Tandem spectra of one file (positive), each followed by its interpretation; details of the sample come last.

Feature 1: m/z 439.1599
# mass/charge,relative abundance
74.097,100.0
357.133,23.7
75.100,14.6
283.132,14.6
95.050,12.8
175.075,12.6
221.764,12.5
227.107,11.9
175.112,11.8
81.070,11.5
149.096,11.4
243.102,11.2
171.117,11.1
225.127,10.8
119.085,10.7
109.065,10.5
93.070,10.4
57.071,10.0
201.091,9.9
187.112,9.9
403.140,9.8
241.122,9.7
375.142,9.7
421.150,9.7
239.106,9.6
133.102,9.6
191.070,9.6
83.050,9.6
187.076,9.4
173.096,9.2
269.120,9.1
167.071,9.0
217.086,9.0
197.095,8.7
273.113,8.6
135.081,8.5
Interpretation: Tentative composition C21H27O10+. tR 4.1 min.

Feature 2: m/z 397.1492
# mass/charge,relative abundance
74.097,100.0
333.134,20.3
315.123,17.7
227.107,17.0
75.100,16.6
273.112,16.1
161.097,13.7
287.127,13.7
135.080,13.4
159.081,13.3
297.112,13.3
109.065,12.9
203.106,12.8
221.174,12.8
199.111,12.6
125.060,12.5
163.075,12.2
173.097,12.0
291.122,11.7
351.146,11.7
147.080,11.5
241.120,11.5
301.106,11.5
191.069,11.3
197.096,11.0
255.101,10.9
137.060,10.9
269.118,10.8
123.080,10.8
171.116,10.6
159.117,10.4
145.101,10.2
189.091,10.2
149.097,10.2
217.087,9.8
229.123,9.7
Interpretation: C19H25O9+; most likely C19H24O9 as [M+H]+. No structure assigned. tR 4.2 min.

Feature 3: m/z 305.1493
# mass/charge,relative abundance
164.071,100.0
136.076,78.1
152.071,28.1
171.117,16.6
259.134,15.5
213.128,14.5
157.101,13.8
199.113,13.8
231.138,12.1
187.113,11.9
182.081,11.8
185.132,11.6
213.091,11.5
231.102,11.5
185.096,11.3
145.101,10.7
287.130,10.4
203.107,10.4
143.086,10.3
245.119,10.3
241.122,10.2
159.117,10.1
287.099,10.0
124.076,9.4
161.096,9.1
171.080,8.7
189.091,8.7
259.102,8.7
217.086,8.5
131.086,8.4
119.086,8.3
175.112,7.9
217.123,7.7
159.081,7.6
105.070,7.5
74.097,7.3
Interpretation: The ion is C16H21N2O4+. Likely class: Pyridines and derivatives. A better scan would help confirm this. Confidence 0.94. tR 4.2 min.
Peaks:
- 74.097 C4H12N+
- 105.070 C8H9+
- 119.086 C9H11+
- 124.076 C7H10NO+
- 131.086 C10H11+
- 136.076 C8H10NO+
- 143.086 C11H11+
- 145.101 C11H13+
- 152.071 C8H10NO2+
- 157.101 C12H13+
- 159.081 C11H11O+
- 159.117 C12H15+
- 161.096 C11H13O+
- 164.071 C9H10NO2+
- 171.080 C12H11O+
- 171.117 C13H15+
- 175.112 C12H15O+
- 182.081 C9H12NO3+
- 185.096 C13H13O+
- 185.132 C14H17+
- 187.113 C13H15O+
- 189.091 C12H13O2+
- 199.113 C14H15O+
- 203.107 C13H15O2+
- 213.091 C14H13O2+
- 213.128 C15H17O+
- 217.086 C13H13O3+
- 217.123 C14H17O2+
- 231.102 C14H15O3+
- 231.138 C15H19O2+
- 245.119 C15H17O3+

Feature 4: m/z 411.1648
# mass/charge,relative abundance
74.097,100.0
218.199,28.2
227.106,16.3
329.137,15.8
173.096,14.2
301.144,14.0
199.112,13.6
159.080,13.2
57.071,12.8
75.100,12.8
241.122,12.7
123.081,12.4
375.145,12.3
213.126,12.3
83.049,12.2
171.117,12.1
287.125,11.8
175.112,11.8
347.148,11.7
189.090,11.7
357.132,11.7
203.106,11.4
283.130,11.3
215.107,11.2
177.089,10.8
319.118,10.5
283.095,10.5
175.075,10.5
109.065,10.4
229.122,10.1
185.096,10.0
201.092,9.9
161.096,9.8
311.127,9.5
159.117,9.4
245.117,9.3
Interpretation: C20H27O9+; most likely C20H26O9 as [M+H]+. No structure assigned. tR 4.2 min.

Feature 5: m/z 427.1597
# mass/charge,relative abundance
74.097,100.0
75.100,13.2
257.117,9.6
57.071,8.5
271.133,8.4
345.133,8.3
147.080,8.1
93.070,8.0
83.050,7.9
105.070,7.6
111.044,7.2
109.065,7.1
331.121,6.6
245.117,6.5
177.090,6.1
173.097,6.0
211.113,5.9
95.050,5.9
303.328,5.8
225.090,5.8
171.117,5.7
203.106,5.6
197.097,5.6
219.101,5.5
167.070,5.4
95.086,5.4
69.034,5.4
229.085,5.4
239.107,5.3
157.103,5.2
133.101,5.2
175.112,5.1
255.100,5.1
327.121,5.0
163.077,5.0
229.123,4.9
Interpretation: Tentative composition C20H27O10+. Another ion of the same compound would help confirm this. Some main peaks are unassigned, so the spectrum may be mixed. tR 4.2 min.

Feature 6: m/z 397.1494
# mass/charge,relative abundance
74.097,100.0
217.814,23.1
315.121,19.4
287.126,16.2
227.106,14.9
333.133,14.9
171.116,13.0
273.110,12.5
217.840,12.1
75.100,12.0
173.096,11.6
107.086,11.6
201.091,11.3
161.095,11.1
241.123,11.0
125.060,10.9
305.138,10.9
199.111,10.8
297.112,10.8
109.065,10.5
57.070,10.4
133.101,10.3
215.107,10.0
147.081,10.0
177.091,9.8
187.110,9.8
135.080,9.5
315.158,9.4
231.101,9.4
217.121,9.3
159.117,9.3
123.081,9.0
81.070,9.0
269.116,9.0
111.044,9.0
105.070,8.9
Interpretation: Tentative composition C19H25O9+. A better scan would help confirm this. tR 4.3 min.

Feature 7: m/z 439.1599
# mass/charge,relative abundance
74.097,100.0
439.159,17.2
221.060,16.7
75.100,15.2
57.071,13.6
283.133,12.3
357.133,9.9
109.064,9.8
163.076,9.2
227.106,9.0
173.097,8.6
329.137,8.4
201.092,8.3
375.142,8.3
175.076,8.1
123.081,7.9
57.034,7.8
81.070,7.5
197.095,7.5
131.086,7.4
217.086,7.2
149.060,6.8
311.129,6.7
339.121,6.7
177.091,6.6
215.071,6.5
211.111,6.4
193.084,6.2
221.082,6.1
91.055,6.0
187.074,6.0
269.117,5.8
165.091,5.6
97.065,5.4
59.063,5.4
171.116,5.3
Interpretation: Tentative composition C21H27O10+. A better scan would help confirm this. Some main peaks are unassigned, so the spectrum may be mixed. tR 4.3 min.

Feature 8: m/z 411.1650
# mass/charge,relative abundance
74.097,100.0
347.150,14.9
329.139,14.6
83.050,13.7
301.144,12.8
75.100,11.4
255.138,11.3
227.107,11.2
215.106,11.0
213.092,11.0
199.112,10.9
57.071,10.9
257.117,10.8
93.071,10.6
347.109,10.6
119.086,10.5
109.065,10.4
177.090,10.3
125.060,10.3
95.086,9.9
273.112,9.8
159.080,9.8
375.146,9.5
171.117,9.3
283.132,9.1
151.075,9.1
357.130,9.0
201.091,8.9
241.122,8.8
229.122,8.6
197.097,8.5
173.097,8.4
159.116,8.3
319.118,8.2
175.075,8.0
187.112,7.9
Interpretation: C20H27O9+; most likely C20H26O9 as [M+H]+. No structure assigned. Confidence 0.93. tR 4.3 min.
Peaks:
- 57.071 C4H9+
- 83.050 C5H7O+
- 93.071 C7H9+
- 95.086 C7H11+
- 109.065 C7H9O+
- 119.086 C9H11+
- 125.060 C7H9O2+
- 151.075 C9H11O2+
- 159.080 C11H11O+
- 171.117 C13H15+
- 173.097 C12H13O+
- 175.075 C11H11O2+
- 177.090 C11H13O2+
- 187.112 C13H15O+
- 197.097 C14H13O+
- 199.112 C14H15O+
- 201.091 C13H13O2+
- 213.092 C14H13O2+
- 227.107 C15H15O2+
- 229.122 C15H17O2+
- 255.138 C17H19O2+
- 257.117 C16H17O3+
- 301.144 C18H21O4+
- 319.118 C17H19O6+
- 329.139 C19H21O5+
- 347.150 C19H23O6+

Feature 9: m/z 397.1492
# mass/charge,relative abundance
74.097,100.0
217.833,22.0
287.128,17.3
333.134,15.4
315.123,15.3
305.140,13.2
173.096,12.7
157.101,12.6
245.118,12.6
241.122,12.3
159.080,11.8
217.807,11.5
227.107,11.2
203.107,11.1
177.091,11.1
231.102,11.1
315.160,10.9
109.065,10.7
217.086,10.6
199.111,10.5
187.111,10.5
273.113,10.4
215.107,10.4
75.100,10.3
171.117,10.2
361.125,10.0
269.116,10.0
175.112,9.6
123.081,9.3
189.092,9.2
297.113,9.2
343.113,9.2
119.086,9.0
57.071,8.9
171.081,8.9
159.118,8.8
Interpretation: C19H25O9+; most likely C19H24O9 as [M+H]+. No structure assigned. Confidence 0.88. tR 4.3 min.
Peaks:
- 57.071 C4H9+
- 109.065 C7H9O+
- 119.086 C9H11+
- 123.081 C8H11O+
- 157.101 C12H13+
- 159.080 C11H11O+
- 159.118 C12H15+
- 171.081 C12H11O+
- 171.117 C13H15+
- 173.096 C12H13O+
- 175.112 C12H15O+
- 177.091 C11H13O2+
- 189.092 C12H13O2+
- 199.111 C14H15O+
- 203.107 C13H15O2+
- 215.107 C14H15O2+
- 217.086 C13H13O3+
- 227.107 C15H15O2+
- 231.102 C14H15O3+
- 241.122 C16H17O2+
- 245.118 C15H17O3+
- 273.113 C16H17O4+
- 287.128 C17H19O4+
- 297.113 C18H17O4+
- 305.140 C17H21O5+
- 315.123 C18H19O5+
- 333.134 C18H21O6+

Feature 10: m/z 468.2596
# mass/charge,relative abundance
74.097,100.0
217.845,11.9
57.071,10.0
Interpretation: Small ions: 74.097 C4H12N+. Candidate ion formulas, none certain: C24H38NO8+ (41% of fragment height). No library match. tR 4.5 min.

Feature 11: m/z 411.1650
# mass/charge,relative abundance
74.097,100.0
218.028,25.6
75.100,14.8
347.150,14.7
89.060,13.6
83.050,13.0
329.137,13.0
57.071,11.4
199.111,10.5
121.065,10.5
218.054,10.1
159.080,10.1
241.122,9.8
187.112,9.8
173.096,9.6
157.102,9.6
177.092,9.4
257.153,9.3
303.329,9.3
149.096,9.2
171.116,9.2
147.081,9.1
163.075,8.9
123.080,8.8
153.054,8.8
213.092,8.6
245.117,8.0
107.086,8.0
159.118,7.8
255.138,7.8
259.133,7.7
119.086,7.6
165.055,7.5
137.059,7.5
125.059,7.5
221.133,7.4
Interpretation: The ion is C20H27O9+. A better scan would help confirm this. Some main peaks are unassigned, so the spectrum may be mixed. tR 4.5 min.

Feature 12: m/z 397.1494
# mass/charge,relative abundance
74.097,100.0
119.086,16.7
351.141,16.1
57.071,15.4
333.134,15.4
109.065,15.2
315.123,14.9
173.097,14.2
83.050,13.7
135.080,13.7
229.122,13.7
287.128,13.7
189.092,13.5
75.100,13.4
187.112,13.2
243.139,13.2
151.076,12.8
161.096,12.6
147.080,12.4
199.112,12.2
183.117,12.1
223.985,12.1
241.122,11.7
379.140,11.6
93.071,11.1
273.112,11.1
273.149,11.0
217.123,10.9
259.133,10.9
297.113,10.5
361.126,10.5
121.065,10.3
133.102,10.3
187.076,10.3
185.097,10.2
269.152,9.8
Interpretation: C19H25O9+; most likely C19H24O9 as [M+H]+. No structure assigned. Confidence 0.79. tR 4.6 min.
Peaks:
- 57.071 C4H9+
- 83.050 C5H7O+
- 93.071 C7H9+
- 109.065 C7H9O+
- 119.086 C9H11+
- 121.065 C8H9O+
- 133.102 C10H13+
- 135.080 C9H11O+
- 147.080 C10H11O+
- 151.076 C9H11O2+
- 161.096 C11H13O+
- 173.097 C12H13O+
- 183.117 C14H15+
- 185.097 C13H13O+
- 187.076 C12H11O2+
- 187.112 C13H15O+
- 189.092 C12H13O2+
- 199.112 C14H15O+
- 217.123 C14H17O2+
- 243.139 C16H19O2+
- 259.133 C16H19O3+
- 273.112 C16H17O4+
- 273.149 C17H21O3+
- 287.128 C17H19O4+
- 297.113 C18H17O4+
- 315.123 C18H19O5+
- 333.134 C18H21O6+
- 379.140 C19H23O8+

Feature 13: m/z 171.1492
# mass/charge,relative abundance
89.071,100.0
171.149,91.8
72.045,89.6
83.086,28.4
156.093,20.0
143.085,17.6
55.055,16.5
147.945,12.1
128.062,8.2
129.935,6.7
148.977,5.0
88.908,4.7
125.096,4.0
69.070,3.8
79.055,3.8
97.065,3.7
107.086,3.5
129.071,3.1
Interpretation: Tentatively 3-Cyclohexyl-1,1-dimethylurea, CN(C)C(=O)NC1CCCCC1 (C9H18N2O, [M+H]+). Confidence 0.54. tR 4.6 min.
Structure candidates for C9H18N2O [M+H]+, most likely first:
- 3-Cyclohexyl-1,1-dimethylurea, CN(C)C(=O)NC1CCCCC1, p=54%
- other, p=46%
Peaks:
- 55.055 C4H7+
- 72.045 C3H6NO+
- 83.086 C6H11+
- 89.071 C3H9N2O+
- 171.149 C9H19N2O+ precursor

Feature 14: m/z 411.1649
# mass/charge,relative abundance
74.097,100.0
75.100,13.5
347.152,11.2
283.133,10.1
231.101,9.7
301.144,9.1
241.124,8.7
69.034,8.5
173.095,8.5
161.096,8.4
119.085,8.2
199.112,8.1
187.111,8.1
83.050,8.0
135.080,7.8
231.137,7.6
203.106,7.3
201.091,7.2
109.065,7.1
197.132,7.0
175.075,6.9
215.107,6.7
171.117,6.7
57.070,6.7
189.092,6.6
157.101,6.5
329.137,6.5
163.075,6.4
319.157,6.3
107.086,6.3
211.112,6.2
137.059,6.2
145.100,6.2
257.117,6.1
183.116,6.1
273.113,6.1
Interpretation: C20H27O9+; most likely C20H26O9 as [M+H]+. No structure assigned. Some main peaks are unassigned, so the spectrum may be mixed. tR 4.7 min.

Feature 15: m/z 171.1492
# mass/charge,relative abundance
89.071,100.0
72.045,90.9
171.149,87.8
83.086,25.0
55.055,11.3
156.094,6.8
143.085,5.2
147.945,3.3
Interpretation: C9H19N2O+; most likely C9H18N2O as [M+H]+. No structure assigned. Confidence 0.90. tR 4.7 min.
Structure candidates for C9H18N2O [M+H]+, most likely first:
- 3-Cyclohexyl-1,1-dimethylurea, CN(C)C(=O)NC1CCCCC1, p=14%
- other, p=86%
Peaks:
- 55.055 C4H7+
- 72.045 C3H6NO+
- 83.086 C6H11+
- 89.071 C3H9N2O+
- 171.149 C9H19N2O+ precursor

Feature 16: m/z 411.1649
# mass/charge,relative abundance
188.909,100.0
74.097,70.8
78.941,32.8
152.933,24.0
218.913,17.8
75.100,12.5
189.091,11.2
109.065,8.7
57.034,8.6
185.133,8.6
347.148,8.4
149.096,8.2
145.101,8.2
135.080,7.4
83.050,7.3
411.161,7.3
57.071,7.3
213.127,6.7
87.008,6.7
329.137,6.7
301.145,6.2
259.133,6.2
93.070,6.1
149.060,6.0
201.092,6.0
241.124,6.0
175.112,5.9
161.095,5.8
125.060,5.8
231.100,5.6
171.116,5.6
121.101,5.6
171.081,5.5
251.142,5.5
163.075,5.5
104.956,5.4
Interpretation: The ion is C20H27O9+. A better scan would help confirm this. Some main peaks are unassigned, so the spectrum may be mixed. tR 4.9 min.

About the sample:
Source given for the study: environmental samples
Instrument: Q Exactive
Sample: method: LC-MS/MS positive mode, Q Exactive; material: seawater dissolved organic matter (PPL extract); setting: CTD cast seawater
Data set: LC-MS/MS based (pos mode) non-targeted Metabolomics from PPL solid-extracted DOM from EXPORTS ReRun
